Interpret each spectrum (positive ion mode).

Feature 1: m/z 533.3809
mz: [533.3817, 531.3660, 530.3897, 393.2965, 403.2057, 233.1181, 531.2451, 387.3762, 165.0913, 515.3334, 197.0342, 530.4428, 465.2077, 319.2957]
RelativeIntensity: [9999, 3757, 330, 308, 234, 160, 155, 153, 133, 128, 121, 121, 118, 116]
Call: Best ion formula, uncertain: C30H54NaO6+. This ion alone may not settle the call. tR 8.1 min.

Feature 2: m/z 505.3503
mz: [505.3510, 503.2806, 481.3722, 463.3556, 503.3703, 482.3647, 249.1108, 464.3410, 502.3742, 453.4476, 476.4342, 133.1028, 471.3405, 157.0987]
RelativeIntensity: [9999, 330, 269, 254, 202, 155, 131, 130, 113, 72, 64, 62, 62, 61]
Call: Best ion formula, uncertain: C28H50NaO6+. A better scan would help confirm this. tR 8.0 min.

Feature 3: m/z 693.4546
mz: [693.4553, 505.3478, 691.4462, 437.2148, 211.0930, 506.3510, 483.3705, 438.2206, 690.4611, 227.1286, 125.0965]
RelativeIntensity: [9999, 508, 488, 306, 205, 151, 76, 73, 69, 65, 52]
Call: Ion formula C37H66NaO10+; adduct and structure open. A better scan would help confirm this. tR 8.1 min.

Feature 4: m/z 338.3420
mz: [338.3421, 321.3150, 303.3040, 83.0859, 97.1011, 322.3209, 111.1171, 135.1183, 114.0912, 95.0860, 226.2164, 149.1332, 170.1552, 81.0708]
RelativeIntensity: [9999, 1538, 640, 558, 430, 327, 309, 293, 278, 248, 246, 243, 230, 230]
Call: Tentatively the lipid FA 22:1 amide (C22H43NO, [M+H]+). Estimated probability 0.51. tR 8.3 min.
Assigned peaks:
- 81.0708 C6H9+
- 83.0859 C6H11+
- 95.0860 C7H11+
- 97.1011 C7H13+
- 111.1171 C8H15+
- 114.0912 C6H12NO+
- 149.1332 C11H17+
- 226.2164 C14H28NO+
- 303.3040 C22H39+ loss of H2O + NH3
- 321.3150 C22H41O+ loss of NH3
- 338.3421 C22H44NO+ (precursor)

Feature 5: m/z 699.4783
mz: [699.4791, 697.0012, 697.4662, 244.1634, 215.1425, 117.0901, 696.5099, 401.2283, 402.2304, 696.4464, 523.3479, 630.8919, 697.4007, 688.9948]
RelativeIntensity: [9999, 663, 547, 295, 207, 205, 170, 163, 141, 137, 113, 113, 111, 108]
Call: Best ion formula, uncertain: C40H68NaO8+. This ion alone may not settle the call. tR 8.0 min.

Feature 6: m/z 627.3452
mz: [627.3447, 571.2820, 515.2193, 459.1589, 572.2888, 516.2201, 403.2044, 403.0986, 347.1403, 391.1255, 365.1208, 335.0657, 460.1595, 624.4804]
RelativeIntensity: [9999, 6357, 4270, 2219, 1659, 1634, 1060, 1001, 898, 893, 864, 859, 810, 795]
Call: Ion C36H52O7P+, likely [M+H]+ of C36H51O7P; structure open. Estimated probability 0.78. tR 8.2 min.
Assigned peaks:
- 347.1403 C19H24O4P+
- 403.2044 C23H32O4P+
- 515.2193 C28H36O7P+
- 571.2820 C32H44O7P+ loss of C4H8
- 572.2888 C32H45O7P+•
- 627.3447 C36H52O7P+ (precursor)

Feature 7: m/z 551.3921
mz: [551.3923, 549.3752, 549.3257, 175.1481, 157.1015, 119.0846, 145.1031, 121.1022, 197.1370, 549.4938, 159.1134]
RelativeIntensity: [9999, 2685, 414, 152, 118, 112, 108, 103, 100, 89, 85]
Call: Best ion formula, uncertain: C30H56NaO7+. A better scan would help confirm this. tR 8.2 min.

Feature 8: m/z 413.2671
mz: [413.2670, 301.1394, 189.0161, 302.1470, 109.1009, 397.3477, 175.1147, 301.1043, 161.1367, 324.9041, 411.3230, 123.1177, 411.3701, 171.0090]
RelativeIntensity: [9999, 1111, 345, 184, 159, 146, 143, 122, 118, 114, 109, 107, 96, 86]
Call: Best ion formula, uncertain: C24H38NaO4+. tR 8.3 min.

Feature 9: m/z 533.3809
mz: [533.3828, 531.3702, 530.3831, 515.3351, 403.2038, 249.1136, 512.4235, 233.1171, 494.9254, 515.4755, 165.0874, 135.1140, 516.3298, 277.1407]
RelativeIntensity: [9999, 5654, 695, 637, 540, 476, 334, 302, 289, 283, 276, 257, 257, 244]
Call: Best ion formula, uncertain: C30H54NaO6+. This ion alone may not settle the call. tR 8.1 min.

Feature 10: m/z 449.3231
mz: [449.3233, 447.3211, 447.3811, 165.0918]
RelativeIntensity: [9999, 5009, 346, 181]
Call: Best ion formula, uncertain: C25H46NaO5+. This ion alone may not settle the call. tR 8.1 min.

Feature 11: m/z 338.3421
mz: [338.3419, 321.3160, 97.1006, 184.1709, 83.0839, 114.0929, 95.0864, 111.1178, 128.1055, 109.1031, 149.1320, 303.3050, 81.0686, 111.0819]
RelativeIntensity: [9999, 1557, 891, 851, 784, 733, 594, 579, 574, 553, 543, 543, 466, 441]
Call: Likely the lipid FA 22:1 amide (C22H43NO, [M+H]+). tR 8.3 min.

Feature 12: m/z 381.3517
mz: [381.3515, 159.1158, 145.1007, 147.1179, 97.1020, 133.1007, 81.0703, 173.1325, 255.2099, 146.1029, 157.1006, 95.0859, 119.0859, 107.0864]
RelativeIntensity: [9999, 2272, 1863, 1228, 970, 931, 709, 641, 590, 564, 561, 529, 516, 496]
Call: Ion C28H45+, likely [M+H-2H2O]+ of C28H48O2; structure open. Class: Steroids and steroid derivatives. Estimated probability 0.79. tR 8.1 min.
Chance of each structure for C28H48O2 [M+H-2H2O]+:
- CC(C)C(C)CCC(C)C1CCC2C3C(O)C=C4CC(O)CCC4(C)C3CCC12C (10%)
- other (90%)
Assigned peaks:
- 81.0703 C6H9+
- 95.0859 C7H11+
- 97.1020 C7H13+
- 107.0864 C8H11+
- 119.0859 C9H11+
- 133.1007 C10H13+
- 145.1007 C11H13+
- 147.1179 C11H15+
- 157.1006 C12H13+
- 173.1325 C13H17+
- 381.3515 C28H45+ (precursor)

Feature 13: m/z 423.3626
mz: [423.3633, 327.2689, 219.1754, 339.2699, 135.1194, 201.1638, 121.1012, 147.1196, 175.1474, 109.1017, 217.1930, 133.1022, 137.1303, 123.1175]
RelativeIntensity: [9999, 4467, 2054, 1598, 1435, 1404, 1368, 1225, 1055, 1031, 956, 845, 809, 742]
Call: Ion C30H47O+, likely [M+H]+ of C30H46O; structure open. Estimated probability 0.82. tR 8.3 min.
Assigned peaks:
- 109.1017 C8H13+
- 121.1012 C9H13+
- 123.1175 C9H15+
- 133.1022 C10H13+
- 175.1474 C13H19+
- 201.1638 C15H21+
- 219.1754 C15H23O+
- 327.2689 C23H35O+ loss of C7H12
- 423.3633 C30H47O+ (precursor)

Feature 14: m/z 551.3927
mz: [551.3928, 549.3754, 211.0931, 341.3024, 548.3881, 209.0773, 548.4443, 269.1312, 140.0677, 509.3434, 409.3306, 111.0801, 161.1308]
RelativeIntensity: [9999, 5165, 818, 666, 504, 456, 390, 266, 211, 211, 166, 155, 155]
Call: Best ion formula, uncertain: C32H55O7+. A better scan would help confirm this. tR 8.1 min.

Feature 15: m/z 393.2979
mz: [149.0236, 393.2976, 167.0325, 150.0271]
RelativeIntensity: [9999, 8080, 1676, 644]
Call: Ion C22H42NaO4+, likely [M+Na]+ of C22H42O4; structure open. tR 8.3 min.

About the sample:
Sample origin: Homo sapiens
Instrument: maXis
Study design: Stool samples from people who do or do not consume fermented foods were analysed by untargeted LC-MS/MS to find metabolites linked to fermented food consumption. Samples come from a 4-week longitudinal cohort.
Material: feces
Study: Danone fermentation study
